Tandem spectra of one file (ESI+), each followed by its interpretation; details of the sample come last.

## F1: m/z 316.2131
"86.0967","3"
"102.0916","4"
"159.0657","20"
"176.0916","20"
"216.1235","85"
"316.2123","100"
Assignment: [M+H]+ of C16H29NO5; best candidate, uncertain: COC(=O)CCC(=O)OCCN1C(C)(C)CC(O)CC1(C)C. Observed at 1.5 min.
Structure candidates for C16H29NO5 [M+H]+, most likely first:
  COC(=O)CCC(=O)OCCN1C(C)(C)CC(O)CC1(C)C, p=0.65
  C=C(CC(=O)OC)OOCCN1C(C)(C)CC(O)CC1(C)C, p=0.06
  COC(=O)CCC(=O)OCCN1C(C)(C)CCC(O)C1(C)C, p=0.03
  other, p=0.26

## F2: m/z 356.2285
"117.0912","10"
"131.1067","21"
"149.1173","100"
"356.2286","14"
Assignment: Candidate ion formulas, none certain: C15H34NO8+ (score 0.66, explains 84%). Top candidate: [M+NH4]+ of C15H30O8. Fragments with one fitting formula: 149.1173 C7H17O3+, 131.1067 C7H15O2+, 117.0912 C6H13O2+. Observed at 1.5 min.

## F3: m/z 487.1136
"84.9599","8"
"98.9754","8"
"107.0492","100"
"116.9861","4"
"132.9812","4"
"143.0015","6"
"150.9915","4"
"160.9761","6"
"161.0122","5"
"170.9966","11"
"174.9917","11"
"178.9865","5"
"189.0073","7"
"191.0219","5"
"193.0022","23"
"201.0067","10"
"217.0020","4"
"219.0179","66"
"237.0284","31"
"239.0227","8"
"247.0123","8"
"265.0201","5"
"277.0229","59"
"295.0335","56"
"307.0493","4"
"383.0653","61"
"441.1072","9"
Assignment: Candidate ion formulas, none certain: C18H23N4O10S+ (score 0.41, explains 94%). Fragments with one fitting formula: 107.0492 C7H7O+. Observed at 1.6 min.

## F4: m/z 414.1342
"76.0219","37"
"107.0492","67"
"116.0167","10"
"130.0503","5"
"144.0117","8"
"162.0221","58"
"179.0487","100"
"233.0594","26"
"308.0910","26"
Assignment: Tentatively S-(4-Hydroxybenzyl)glutathione, NC(CCC(=O)NC(CSCc1ccc(O)cc1)C(=O)NCC(=O)O)C(=O)O or a related isomer (C17H23N3O7S, [M+H]+). Class: Carboxylic acids and derivatives. Observed at 1.8 min.
Structure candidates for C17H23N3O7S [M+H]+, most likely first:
  S-(4-Hydroxybenzyl)glutathione, NC(CCC(=O)NC(CSCc1ccc(O)cc1)C(=O)NCC(=O)O)C(=O)O, p=0.17
  NC(CCC(=O)NC(CSCc1ccccc1O)C(=O)NCC(=O)O)C(=O)O, p=0.03
  other, p=0.80

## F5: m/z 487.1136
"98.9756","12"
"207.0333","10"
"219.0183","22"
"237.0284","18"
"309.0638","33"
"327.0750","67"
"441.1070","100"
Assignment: Likely metal adduct ion. Observed at 1.9 min.

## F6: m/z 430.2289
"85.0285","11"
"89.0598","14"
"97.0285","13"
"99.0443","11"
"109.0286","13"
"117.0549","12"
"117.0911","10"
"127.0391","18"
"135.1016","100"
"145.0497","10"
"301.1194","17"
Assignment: Likely formula C17H32O11 ([M+NH4]+, ion C17H36NO11+). Observed at 1.9 min.

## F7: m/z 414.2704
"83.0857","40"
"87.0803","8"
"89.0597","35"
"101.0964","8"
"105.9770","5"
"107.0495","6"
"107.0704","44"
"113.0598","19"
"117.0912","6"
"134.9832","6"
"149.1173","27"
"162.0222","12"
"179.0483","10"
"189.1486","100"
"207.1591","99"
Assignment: Candidate ion formulas, none certain: C18H40NO9+ (score 0.84, explains 87%). Top candidate: [M+NH4]+ of C18H36O9. Fragments with one fitting formula: 149.1173 C7H17O3+, 113.0598 C6H9O2+, 107.0704 C4H11O3+, 89.0597 C4H9O2+, 83.0857 C6H11+. Often a marker: 89.0597 (polyethylene glycol unit); isomers are possible. Observed at 1.9 min.

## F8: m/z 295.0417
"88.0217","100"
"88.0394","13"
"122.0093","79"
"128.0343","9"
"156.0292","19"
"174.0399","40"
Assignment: Best ion formula, uncertain: C9H15N2O5S2+. Another ion of the same compound would help confirm this. Observed at 2.0 min.

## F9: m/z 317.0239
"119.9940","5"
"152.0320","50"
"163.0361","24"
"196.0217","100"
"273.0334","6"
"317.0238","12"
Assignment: Best ion formula, uncertain: C9H14N2NaO5S2+. Class: Carboxylic acids and derivatives. Observed at 2.0 min.

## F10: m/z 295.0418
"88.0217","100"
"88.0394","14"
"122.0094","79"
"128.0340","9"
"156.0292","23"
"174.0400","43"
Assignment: Best ion formula, uncertain: C9H15N2O5S2+. Another ion of the same compound would help confirm this. Observed at 2.1 min.

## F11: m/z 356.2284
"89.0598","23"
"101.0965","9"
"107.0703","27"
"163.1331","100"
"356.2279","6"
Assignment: Best ion formula, uncertain: C15H34NO8+. Observed at 2.2 min.

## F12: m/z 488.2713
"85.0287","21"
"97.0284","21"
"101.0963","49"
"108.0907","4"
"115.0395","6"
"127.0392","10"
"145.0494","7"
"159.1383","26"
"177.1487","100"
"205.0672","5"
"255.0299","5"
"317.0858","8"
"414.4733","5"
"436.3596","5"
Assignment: Best ion formula, uncertain: C20H42NO12+. Observed at 2.4 min.

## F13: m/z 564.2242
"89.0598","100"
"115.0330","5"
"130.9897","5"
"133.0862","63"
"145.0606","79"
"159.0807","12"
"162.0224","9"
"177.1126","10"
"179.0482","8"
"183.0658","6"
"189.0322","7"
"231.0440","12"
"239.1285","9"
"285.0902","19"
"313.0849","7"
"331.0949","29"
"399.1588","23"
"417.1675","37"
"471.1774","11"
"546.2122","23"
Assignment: Candidate ion formulas, none certain: C24H34N7O7S+ (score 0.10, explains 100%). Neutral losses: H2O to 546.2122. Fragments with one fitting formula: 145.0606 C5H9N2O3+, 133.0862 C6H13O3+, 89.0598 C4H9O2+. Often a marker: 133.0862 (polyethylene glycol unit), 89.0598 (polyethylene glycol unit); isomers are possible. Observed at 2.4 min.

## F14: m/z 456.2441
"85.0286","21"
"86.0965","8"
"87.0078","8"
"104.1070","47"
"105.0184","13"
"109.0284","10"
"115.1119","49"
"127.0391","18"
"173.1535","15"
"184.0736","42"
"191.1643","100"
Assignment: Candidate ion formulas, none certain: C19H38NO11+ (score 0.88, explains 96%). Fragments with one fitting formula: 127.0391 C6H7O3+, 115.1119 C7H15O+, 105.0184 C3H5O4+, 104.1070 C5H14NO+, 85.0286 C4H5O2+. Often a marker: 104.1070 (choline); isomers are possible. Observed at 3.1 min.

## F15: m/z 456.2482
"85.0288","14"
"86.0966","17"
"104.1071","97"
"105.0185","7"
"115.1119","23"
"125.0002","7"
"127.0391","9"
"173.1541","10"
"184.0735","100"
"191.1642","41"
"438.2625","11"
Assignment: Fragments with one fitting formula: 173.1541 C10H21O2+, 115.1119 C7H15O+, 104.1071 C5H14NO+, 86.0966 C5H12N+, 85.0288 C4H5O2+. Often a marker: 104.1071 (choline); isomers are possible. Observed at 3.1 min.

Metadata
Species: Cucumis melo
Acquired on: Q Exactive
Study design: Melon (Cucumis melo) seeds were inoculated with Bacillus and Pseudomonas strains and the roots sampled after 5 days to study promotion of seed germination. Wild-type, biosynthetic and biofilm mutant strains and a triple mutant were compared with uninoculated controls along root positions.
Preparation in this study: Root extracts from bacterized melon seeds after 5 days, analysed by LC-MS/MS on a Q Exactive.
Material: seed root
Treatment: uninoculated control
Time: 5 days
Setting: root position: extremo
Dataset: Bacterized roots 3
Repository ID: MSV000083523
